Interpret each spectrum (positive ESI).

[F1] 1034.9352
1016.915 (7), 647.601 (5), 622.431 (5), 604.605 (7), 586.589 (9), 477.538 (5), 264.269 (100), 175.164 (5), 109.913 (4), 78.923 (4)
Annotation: Tentatively the lipid HexCer 58:2;O2 (C64H123NO8, [M+H]+). Estimated probability 0.94.
Fragment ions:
- 647.601: C42H79O4+
- 604.605: C40H78NO2+
- 477.538: C34H69+
- 264.269: C18H34N+

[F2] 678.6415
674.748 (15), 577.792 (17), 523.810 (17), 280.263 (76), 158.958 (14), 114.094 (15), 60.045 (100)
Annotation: Ion formula probably C43H84NO4+. Estimated probability 0.83.
Fragment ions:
- 280.263: C18H34NO+
- 60.045: C2H6NO+

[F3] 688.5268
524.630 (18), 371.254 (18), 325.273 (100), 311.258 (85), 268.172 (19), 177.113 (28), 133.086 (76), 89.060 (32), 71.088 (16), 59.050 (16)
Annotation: Low-mass fragments fit 133.086 C6H13O3+, 89.060 C4H9O2+, 59.050 C3H7O+. Commonly read as 133.086 (polyethylene glycol unit), 89.060 (polyethylene glycol unit), though other structures fit.

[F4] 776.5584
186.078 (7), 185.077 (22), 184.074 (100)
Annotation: Composition C43H80NNaO7P+; not identified further. Likely class: Glycerophospholipids. This ion alone may not settle the call. Estimated probability 0.98.

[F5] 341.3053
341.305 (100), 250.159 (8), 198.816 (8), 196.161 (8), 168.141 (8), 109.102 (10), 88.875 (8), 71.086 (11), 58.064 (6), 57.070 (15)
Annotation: Composition C21H41O3+; not identified further.

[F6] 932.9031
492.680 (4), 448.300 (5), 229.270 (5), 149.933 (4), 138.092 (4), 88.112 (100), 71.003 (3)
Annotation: Ion formula probably C60H118NO5+. Estimated probability 0.72.

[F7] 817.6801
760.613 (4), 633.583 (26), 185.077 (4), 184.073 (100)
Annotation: Ion formula probably C46H94N2O7P+. Estimated probability 0.72.
Fragment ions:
- 633.583: C41H77O4+
- 184.073: C5H15NO4P+

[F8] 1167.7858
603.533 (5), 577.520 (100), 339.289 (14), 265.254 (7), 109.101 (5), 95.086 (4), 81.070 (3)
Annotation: Ion formula probably C61H117O16P2+. This ion alone may not settle the call. Much of the strong signal is not assigned to this ion.

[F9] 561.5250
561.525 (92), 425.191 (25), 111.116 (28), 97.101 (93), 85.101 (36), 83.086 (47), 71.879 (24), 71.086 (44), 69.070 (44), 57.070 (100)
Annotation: Ion formula probably C37H69O3+. Estimated probability 0.70.
Fragment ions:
- 561.525: precursor
- 111.116: C8H15+
- 97.101: C7H13+
- 85.101: C6H13+
- 83.086: C6H11+
- 71.086: C5H11+
- 69.070: C5H9+
- 57.070: C4H9+
Possible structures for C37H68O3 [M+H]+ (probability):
- 0.06 CC(C)CCCCCCCCCCCOCC(CO)OCCCCCCCCC1CCC2C(C1)C1C3CCC3C21
- 0.06 CCCCCCCCCCCCCCOCC(CO)OCCCCCCCCC1CCC2C3C=CCCC3C2C1
- 0.05 CCCCCCCCCCCCCCOCC(CO)OCCCCCCCCC1CCC2C(C1)C1C3CCC3C21
- 0.04 CC(C)CCCCCCCCCCCOCC(CO)OCCCCCCCCC1CCC2C3C=CCCC3C2C1
- 0.79 not listed

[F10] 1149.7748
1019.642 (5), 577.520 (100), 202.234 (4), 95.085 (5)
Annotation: Ion formula probably C61H115O15P2+. Much of the strong signal is not assigned to this ion.

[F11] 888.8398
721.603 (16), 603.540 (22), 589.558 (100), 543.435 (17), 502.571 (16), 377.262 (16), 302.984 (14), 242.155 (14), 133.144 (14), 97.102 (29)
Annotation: Ion C57H110NO5+, likely [M+NH4]+ of C57H106O5; structure open. Estimated probability 0.81.
Fragment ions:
- 589.558: C39H73O3+
- 242.155: C16H20NO+
- 97.102: C7H13+

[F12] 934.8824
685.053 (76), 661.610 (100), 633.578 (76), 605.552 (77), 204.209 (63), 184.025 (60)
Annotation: Composition C59H116NO6+; not identified further.

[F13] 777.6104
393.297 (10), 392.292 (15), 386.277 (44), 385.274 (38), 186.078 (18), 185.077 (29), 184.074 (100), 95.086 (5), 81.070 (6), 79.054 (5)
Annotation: Low-mass fragments fit 81.070 C6H9+, 79.054 C6H7+.

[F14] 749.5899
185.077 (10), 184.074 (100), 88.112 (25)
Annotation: Likely the lipid PC 33:0 (C41H82NO8P, [M+H]+). What was isolated is the M+1 isotope of that ion. Estimated probability 0.90.

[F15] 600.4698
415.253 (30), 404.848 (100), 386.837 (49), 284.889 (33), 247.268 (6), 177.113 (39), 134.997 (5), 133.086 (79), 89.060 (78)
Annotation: Likely Polidocanol, CCCCCCCCCCCCOCCOCCOCCOCCOCCOCCOCCOCCOCCO or a close isomer (C30H62O10, [M+NH4]+). Likely class: Organooxygen compounds. Estimated probability 0.88.
Fragment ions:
- 415.253: C18H39O10+
- 177.113: C8H17O4+
- 133.086: C6H13O3+
- 89.060: C4H9O2+
Possible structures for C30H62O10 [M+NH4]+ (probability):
- 0.88 Polidocanol, CCCCCCCCCCCCOCCOCCOCCOCCOCCOCCOCCOCCOCCO
- 0.12 not listed

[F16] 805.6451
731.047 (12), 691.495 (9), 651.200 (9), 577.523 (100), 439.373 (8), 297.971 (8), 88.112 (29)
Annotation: Ion formula probably C44H90N2O8P+. Estimated probability 0.50.
Fragment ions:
- 88.112: C5H14N+

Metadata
Sample origin: Homo sapiens
Mass spectrometer: Thermo Q Exactive Orbitrap
Preparation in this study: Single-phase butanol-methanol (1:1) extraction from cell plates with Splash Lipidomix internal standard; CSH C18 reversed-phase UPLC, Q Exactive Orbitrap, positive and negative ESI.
Strain: LNCaP AI
Extract: butanol-methanol (1:1)
Material: LNCaP AI cells
Method: positive polarity, reversed-phase C18
Sample: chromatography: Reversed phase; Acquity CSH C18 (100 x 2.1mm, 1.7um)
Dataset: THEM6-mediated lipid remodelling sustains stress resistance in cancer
